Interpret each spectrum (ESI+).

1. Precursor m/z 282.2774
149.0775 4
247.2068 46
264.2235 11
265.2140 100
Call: Best ion formula, uncertain: C18H36NO+. Some main peaks are unassigned, so the spectrum may be mixed. Elutes at 592 s.

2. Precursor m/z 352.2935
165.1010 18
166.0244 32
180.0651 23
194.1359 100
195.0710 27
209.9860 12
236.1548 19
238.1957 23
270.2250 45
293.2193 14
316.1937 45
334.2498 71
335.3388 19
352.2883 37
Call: Ion formula C20H38N3O2+; adduct and structure open. This scan alone may not settle the call. Some main peaks are unassigned, so the spectrum may be mixed. Elutes at 599 s.

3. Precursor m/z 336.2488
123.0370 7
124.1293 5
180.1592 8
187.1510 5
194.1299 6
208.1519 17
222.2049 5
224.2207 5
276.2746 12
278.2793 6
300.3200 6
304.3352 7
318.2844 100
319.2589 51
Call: Best ion formula, uncertain: C18H35NNaO3+. Another ion of the same compound would help confirm this. Elutes at 603 s.

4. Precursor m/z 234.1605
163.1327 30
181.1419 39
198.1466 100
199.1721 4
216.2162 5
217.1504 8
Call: Best ion formula, uncertain: C12H25ClNO+. This scan alone may not settle the call. Some main peaks are unassigned, so the spectrum may be mixed. Elutes at 614 s.

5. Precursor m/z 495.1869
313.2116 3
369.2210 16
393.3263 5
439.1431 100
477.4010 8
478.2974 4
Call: No confident match or formula. Elutes at 619 s.

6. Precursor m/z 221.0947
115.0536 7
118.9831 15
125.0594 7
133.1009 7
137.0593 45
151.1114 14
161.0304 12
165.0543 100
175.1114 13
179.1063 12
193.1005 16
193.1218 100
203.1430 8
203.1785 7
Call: Ion formula C16H13O+; adduct and structure open. This scan alone may not settle the call. Elutes at 619 s.

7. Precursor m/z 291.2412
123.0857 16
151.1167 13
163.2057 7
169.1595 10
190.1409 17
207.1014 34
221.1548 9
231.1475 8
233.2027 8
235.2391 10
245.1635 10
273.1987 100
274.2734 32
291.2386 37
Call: Best ion formula, uncertain: C18H31N2O+. This scan alone may not settle the call. Some main peaks are unassigned, so the spectrum may be mixed. Elutes at 623 s.

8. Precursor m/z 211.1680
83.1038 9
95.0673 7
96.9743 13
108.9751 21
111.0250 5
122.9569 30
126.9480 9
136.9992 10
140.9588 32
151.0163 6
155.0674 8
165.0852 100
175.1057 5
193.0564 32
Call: Ion formula C13H23O2+; adduct and structure open. This scan alone may not settle the call. Some main peaks are unassigned, so the spectrum may be mixed. Elutes at 624 s.

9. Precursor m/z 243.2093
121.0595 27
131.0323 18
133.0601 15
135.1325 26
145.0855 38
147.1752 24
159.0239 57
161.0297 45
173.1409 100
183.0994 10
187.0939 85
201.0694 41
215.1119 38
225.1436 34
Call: Ion formula C18H27+; adduct and structure open. This scan alone may not settle the call. Some main peaks are unassigned, so the spectrum may be mixed. Elutes at 628 s.

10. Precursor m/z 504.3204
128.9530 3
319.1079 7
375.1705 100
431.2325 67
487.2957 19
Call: Best ion formula, uncertain: C29H47NO4P+. Estimated probability 0.59. Elutes at 630 s.
Peak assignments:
- 487.2957 = C29H44O4P+
- 431.2325 = C25H36O4P+
- 375.1705 = C21H28O4P+
- 319.1079 = C17H20O4P+
Candidates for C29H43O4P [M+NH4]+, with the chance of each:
- CC(C)(C)c1cc2c(c(C(C)(C)C)c1)OP(=O)(O)Oc1c(cc(C(C)(C)C)cc1C(C)(C)C)C2, p=47%
- not listed, p=53%

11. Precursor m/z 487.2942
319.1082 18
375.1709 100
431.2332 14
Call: [M+H]+ of C29H43O4P; best candidate, uncertain: CC(C)(C)c1cc2c(c(C(C)(C)C)c1)OP(=O)(O)Oc1c(cc(C(C)(C)C)cc1C(C)(C)C)C2. Likely class: Organic phosphoric acids and derivatives. Estimated probability 0.53. Elutes at 632 s.
Peak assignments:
- 431.2332 = C25H36O4P+
- 375.1709 = C21H28O4P+
- 319.1082 = C17H20O4P+
Candidates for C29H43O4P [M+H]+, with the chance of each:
- CC(C)(C)c1cc2c(c(C(C)(C)C)c1)OP(=O)(O)Oc1c(cc(C(C)(C)C)cc1C(C)(C)C)C2, p=53%
- CC(C)(C)c1ccc2c(C(C)(C)C)c1Cc1c(C(C)(C)C)ccc(c1C(C)(C)C)OP(=O)(O)O2, p=4%
- COP1(=O)Oc2c(cc(C(C)(C)C)cc2C(C)(C)C)-c2cc(C(C)(C)C)cc(C(C)(C)C)c2O1, p=4%
- CC(C)(C)c1cc2c(c(C(C)(C)C)c1)Cc1c(cc(C(C)(C)C)cc1C(C)(C)C)OP(=O)(O)O2, p=4%
- not listed, p=35%

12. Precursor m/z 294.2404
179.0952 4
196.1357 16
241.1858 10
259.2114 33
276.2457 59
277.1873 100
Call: Best ion formula, uncertain: C18H32NO2+. This scan alone may not settle the call. Some main peaks are unassigned, so the spectrum may be mixed. Elutes at 634 s.

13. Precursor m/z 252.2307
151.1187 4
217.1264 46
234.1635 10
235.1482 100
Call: Ion formula C16H30NO+; adduct and structure open. This scan alone may not settle the call. Some main peaks are unassigned, so the spectrum may be mixed. Elutes at 638 s.

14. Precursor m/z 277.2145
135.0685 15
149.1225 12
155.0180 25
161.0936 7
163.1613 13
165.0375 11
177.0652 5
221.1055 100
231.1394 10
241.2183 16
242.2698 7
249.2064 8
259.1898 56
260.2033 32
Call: Best ion formula, uncertain: C18H29O2+. This scan alone may not settle the call. Some main peaks are unassigned, so the spectrum may be mixed. Elutes at 645 s.

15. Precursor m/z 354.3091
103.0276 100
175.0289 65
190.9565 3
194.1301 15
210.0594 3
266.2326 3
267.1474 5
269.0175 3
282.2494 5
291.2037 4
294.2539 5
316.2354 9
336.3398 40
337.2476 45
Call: Reads as siloxane background ion. This scan alone may not settle the call. Estimated probability 0.93. Elutes at 648 s.

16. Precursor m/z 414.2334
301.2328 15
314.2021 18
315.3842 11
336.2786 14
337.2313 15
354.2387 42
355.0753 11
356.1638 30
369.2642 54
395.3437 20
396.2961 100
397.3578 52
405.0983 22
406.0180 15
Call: Ion formula C21H33N3NaO4+; adduct and structure open. Another ion of the same compound would help confirm this. Elutes at 651 s.

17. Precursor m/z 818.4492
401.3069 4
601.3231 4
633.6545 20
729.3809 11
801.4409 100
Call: Best ion formula, uncertain: C40H68NO16+. This scan alone may not settle the call. Some main peaks are unassigned, so the spectrum may be mixed. Elutes at 653 s.

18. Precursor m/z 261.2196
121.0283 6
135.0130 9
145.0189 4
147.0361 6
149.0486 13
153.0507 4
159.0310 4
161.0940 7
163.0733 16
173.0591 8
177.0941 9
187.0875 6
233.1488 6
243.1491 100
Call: Best ion formula, uncertain: C18H29O+. This scan alone may not settle the call. Some main peaks are unassigned, so the spectrum may be mixed. Elutes at 657 s.

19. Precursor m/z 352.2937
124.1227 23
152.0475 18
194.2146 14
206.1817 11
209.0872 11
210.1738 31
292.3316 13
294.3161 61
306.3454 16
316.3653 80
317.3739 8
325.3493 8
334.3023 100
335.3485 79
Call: Best ion formula, uncertain: C20H38N3O2+. This scan alone may not settle the call. Some main peaks are unassigned, so the spectrum may be mixed. Elutes at 659 s.

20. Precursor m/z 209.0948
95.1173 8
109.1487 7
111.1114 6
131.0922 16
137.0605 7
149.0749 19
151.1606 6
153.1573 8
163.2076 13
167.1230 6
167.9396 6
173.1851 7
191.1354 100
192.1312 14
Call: Ion formula C15H13O+; adduct and structure open. This scan alone may not settle the call. Some main peaks are unassigned, so the spectrum may be mixed. Elutes at 661 s.

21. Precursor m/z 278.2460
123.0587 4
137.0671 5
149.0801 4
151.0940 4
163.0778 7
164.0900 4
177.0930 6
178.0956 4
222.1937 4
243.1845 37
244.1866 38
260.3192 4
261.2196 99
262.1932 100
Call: Best ion formula, uncertain: C18H32NO+. Some main peaks are unassigned, so the spectrum may be mixed. Elutes at 665 s.

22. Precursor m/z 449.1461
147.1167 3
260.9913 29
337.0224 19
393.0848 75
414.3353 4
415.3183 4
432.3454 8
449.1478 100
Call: Neutral losses: C4H8 to 393.0848. Formula candidates: C20H25N4O6S+, score 0.60. If right, neutral C20H24N4O6S, [M+H]+. Under C20H25N4O6S+: fragments: 393.0848 C16H17N4O6S+, 337.0224 C12H9N4O6S+, 260.9913 C6H5N4O6S+, 147.1167 C11H15+. Elutes at 672 s.

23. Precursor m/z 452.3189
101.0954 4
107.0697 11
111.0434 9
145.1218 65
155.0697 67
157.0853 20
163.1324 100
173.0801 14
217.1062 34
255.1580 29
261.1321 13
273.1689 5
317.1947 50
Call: [M+NH4]+ of C22H42O8, probably Bis[2-(2-butoxyethoxy)ethyl] hexandioate, CCCCOCCOCCOC(=O)CCCCC(=O)OCCOCCOCCCC. Estimated probability 0.72. Elutes at 674 s.
Peak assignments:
- 217.1062 = C10H17O5+
- 173.0801 = C8H13O4+
- 163.1324 = C8H19O3+
- 157.0853 = C8H13O3+
- 155.0697 = C8H11O3+
- 145.1218 = C8H17O2+
- 111.0434 = C6H7O2+
- 107.0697 = C4H11O3+
Candidates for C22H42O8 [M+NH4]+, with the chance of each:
- Bis[2-(2-butoxyethoxy)ethyl] hexandioate, CCCCOCCOCCOC(=O)CCCCC(=O)OCCOCCOCCCC, p=72%
- bis[2-[2-(2-methylpropoxy)ethoxy]ethyl] hexanedioate, CC(C)COCCOCCOC(=O)CCCCC(=O)OCCOCCOCC(C)C, p=7%
- bis[2-(2-butoxyethoxy)ethyl] 3-methylpentanedioate, CCCCOCCOCCOC(=O)CC(C)CC(=O)OCCOCCOCCCC, p=3%
- not listed, p=18%

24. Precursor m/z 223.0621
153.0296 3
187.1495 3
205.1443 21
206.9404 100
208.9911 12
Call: Reads as siloxane background ion. This scan alone may not settle the call. Estimated probability 0.93. Elutes at 676 s.

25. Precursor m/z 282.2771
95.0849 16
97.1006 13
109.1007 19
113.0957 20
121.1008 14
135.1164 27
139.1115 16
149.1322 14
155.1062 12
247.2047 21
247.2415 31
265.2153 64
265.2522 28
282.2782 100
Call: Ion formula C18H36NO+; adduct and structure open. Estimated probability 0.99. Elutes at 677 s.
Peak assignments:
- 282.2782 = precursor
- 265.2522 = C18H33O+
- 247.2415 = C18H31+
- 149.1322 = C11H17+
- 139.1115 = C9H15O+
- 135.1164 = C10H15+
- 121.1008 = C9H13+
- 113.0957 = C7H13O+
- 109.1007 = C8H13+
- 97.1006 = C7H13+
- 95.0849 = C7H11+

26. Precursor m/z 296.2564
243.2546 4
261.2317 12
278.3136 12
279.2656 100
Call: Best ion formula, uncertain: C18H34NO2+. Some main peaks are unassigned, so the spectrum may be mixed. Elutes at 682 s.

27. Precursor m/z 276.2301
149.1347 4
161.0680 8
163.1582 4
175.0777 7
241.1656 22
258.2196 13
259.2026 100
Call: Ion formula C18H30NO+; adduct and structure open. This scan alone may not settle the call. Elutes at 686 s.

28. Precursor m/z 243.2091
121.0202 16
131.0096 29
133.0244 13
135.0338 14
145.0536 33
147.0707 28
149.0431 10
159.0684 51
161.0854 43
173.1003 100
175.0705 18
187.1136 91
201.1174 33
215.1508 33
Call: Ion formula C18H27+; adduct and structure open. This scan alone may not settle the call. Some main peaks are unassigned, so the spectrum may be mixed. Elutes at 691 s.

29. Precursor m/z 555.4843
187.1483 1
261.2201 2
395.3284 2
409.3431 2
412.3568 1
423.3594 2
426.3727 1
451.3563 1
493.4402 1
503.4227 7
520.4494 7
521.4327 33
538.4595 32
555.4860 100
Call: Best ion formula, uncertain: C36H63N2O2+. This scan alone may not settle the call. Elutes at 692 s.

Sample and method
Organism or sample type: Homo sapiens
Mass spectrometer: LTQ Orbitrap Velos
Material: Calu-3 2B4 cells
Treatment: MERS-CoV expressing RFP infection
Method: lipidomics, positive mode
Time: 3 hours
Study: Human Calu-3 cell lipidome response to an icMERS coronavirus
